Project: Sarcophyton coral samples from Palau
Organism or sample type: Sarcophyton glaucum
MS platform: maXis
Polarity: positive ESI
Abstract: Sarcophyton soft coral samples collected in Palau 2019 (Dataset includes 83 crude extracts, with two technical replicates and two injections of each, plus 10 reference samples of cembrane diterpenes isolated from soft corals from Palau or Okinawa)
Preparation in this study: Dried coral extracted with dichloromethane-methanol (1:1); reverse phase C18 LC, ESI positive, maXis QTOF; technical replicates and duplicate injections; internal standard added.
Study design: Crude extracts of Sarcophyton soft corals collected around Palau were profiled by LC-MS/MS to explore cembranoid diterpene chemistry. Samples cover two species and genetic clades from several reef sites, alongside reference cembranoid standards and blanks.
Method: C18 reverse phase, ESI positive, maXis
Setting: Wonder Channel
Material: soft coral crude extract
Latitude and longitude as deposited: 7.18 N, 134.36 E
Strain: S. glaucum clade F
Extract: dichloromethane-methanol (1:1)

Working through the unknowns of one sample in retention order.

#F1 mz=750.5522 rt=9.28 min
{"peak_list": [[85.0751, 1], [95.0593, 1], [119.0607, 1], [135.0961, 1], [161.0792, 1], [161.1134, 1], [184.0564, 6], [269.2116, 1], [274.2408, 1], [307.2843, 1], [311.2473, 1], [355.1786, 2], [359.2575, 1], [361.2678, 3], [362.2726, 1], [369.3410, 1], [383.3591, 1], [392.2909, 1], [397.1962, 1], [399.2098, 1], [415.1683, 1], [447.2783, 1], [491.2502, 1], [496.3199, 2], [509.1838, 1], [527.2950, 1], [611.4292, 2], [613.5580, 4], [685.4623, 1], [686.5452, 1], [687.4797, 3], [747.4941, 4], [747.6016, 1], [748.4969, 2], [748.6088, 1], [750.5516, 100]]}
Ion formula probably C41H77NNaO9+. Another ion of the same compound would help confirm this.

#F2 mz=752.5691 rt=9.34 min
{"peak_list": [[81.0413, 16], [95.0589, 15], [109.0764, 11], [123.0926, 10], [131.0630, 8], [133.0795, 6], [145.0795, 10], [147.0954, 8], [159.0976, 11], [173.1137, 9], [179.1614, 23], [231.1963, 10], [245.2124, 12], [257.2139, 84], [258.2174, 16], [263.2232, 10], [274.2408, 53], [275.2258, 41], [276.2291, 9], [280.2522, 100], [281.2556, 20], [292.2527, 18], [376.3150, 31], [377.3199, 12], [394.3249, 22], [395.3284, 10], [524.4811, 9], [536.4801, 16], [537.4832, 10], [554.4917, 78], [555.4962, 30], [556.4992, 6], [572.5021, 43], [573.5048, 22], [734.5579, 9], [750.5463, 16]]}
Ion formula probably C43H78NO9+. Another ion of the same compound would help confirm this.

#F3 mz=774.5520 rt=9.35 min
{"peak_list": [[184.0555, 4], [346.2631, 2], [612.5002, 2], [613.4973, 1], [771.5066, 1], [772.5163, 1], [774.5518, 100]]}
Ion formula probably C43H77NNaO9+. This scan alone may not settle the call.

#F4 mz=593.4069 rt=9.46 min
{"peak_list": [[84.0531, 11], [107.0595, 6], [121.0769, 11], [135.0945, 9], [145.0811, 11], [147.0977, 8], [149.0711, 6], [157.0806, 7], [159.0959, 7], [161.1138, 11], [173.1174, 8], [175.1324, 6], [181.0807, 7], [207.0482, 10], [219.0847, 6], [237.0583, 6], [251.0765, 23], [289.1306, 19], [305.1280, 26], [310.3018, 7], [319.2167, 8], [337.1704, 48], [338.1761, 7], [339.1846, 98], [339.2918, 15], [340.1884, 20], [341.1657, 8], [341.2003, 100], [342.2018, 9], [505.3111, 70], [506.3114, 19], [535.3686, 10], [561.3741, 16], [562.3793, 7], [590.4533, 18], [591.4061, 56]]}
Small ions: 173.1174 C9H17O3+. Formula: undetermined. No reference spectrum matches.

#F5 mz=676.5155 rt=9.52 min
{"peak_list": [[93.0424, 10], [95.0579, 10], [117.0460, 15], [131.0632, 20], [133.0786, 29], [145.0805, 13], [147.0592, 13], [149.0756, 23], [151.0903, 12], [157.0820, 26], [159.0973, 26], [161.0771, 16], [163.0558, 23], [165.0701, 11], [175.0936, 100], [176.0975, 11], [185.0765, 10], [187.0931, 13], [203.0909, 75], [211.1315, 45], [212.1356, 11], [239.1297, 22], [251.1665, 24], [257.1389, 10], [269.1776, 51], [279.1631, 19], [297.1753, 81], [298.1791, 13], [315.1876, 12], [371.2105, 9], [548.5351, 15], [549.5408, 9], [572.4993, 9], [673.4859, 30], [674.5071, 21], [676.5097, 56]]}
Formula: undetermined. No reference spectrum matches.

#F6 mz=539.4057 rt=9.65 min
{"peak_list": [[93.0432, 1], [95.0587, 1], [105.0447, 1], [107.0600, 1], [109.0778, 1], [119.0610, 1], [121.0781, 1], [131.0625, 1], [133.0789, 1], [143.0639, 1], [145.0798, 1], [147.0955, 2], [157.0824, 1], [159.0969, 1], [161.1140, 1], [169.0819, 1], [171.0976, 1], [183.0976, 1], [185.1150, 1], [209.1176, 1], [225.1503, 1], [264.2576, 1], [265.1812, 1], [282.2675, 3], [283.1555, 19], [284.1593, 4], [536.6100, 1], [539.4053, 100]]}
Small ions: 107.0600 C6H7N2+, 105.0447 C6H5N2+. Formula: undetermined. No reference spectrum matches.

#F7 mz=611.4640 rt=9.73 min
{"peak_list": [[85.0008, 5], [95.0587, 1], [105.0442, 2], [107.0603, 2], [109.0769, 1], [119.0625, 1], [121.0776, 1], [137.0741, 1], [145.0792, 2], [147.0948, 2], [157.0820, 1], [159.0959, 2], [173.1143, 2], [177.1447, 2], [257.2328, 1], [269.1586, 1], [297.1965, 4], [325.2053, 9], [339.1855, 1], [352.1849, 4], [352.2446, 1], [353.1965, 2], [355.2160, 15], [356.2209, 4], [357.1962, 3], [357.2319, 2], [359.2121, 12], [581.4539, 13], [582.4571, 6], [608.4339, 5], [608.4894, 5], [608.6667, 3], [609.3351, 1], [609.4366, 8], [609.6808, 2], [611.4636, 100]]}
Small ions: 107.0603 C6H7N2+, 105.0442 C6H5N2+. Formula: undetermined. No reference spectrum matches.

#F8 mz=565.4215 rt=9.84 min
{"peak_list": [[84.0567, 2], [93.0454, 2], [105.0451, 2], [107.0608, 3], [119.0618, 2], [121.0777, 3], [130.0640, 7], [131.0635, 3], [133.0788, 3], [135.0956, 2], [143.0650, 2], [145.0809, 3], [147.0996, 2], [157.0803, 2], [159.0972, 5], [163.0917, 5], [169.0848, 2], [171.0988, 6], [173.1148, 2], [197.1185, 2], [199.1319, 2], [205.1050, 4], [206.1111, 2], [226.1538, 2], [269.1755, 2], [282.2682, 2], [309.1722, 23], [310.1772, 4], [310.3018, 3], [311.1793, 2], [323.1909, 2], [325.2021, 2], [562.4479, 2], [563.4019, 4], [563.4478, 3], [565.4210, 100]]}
Small ions: 107.0608 C6H7N2+, 105.0451 C6H5N2+. Formula: undetermined. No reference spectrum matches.

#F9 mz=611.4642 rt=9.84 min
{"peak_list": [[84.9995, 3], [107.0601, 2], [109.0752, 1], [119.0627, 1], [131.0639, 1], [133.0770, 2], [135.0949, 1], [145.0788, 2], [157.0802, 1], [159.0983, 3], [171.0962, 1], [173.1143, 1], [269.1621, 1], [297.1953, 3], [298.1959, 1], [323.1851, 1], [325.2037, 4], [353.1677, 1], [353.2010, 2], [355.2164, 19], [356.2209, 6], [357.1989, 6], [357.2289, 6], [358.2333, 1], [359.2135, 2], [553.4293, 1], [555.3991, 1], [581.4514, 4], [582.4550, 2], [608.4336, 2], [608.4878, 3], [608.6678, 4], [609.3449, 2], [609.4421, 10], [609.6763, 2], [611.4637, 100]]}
Mass differences fit CH2O to 581.4514. Small ions: 107.0601 C6H7N2+. Formula: undetermined. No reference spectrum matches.

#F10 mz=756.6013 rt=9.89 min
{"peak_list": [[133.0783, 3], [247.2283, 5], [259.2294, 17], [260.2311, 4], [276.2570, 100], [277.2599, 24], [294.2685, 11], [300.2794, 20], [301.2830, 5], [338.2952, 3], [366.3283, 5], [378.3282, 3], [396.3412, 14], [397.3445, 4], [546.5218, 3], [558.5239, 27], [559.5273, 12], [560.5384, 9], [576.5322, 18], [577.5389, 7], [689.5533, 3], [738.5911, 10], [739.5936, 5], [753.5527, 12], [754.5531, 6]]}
Ion formula probably C43H82NO9+. This scan alone may not settle the call. Much of the strong signal is not assigned to this ion.

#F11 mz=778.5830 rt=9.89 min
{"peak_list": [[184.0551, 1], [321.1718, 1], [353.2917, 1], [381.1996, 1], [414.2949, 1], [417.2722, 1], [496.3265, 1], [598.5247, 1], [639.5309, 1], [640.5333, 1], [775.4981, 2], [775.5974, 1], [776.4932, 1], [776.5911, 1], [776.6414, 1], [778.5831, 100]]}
Ion formula probably C43H81NNaO9+. Another ion of the same compound would help confirm this.

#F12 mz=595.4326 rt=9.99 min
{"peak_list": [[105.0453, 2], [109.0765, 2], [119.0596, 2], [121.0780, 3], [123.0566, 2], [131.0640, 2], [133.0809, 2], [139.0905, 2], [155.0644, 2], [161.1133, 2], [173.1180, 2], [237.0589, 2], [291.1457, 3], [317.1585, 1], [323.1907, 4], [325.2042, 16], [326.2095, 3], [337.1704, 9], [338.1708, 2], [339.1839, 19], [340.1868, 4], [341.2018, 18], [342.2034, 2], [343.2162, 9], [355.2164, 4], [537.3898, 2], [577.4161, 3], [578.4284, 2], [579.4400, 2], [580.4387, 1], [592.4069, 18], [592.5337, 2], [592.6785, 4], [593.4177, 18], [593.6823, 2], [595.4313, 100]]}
Small ions: 109.0765 C6H9N2+, 105.0453 C6H5N2+. Formula: undetermined. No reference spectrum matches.

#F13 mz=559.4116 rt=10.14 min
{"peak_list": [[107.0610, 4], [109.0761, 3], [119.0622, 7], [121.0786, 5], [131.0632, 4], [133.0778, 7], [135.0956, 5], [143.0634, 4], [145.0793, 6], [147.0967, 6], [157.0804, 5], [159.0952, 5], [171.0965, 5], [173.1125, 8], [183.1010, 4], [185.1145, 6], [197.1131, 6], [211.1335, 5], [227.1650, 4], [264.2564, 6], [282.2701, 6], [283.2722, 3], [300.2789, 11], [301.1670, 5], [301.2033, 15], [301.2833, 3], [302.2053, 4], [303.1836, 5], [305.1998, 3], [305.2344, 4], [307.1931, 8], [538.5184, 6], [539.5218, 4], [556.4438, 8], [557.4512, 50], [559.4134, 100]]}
Small ions: 109.0761 C6H9N2+. Formula: undetermined. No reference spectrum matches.

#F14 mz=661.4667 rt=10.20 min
{"peak_list": [[161.0401, 2], [179.0515, 2], [189.0379, 2, "C5H10NaO6+"], [197.0647, 1, "C6H13O7+"], [207.0495, 5, "C7H11O7+"], [225.0611, 26, "C7H13O8+"], [226.0646, 3], [243.0722, 2], [377.1870, 3], [437.2113, 2], [489.3167, 8], [490.3184, 2], [546.3745, 3], [547.3801, 1], [549.3380, 10, "C29H50NaO8+ (loss of C8H16)"], [550.3423, 3], [601.4437, 14, "C35H62NaO6+ (loss of C2H4O2)"], [602.4472, 6], [603.4536, 1], [658.5003, 15], [659.5045, 8], [661.4659, 100, "precursor"]]}
Ion formula probably C37H66NaO8+. Estimated probability 0.59.

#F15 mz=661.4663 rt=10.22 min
{"peak_list": [[133.0420, 1], [161.0396, 3], [179.0525, 3], [189.0368, 1, "C5H10NaO6+"], [197.0643, 1], [207.0490, 7, "C7H11O7+"], [208.0540, 1], [225.0609, 29, "C7H13O8+"], [226.0645, 4], [243.0734, 2], [377.1878, 4], [434.2473, 1], [437.2098, 2], [489.3157, 11], [490.3186, 4], [546.3755, 3], [547.3781, 1], [549.3386, 9, "C29H50NaO8+ (loss of C8H16)"], [550.3453, 3], [601.4442, 17, "C35H62NaO6+ (loss of C2H4O2)"], [602.4478, 7], [603.4548, 1], [658.5021, 16], [659.5032, 7], [661.4655, 100, "precursor"]]}
Ion formula probably C37H66NaO8+. Estimated probability 0.59.
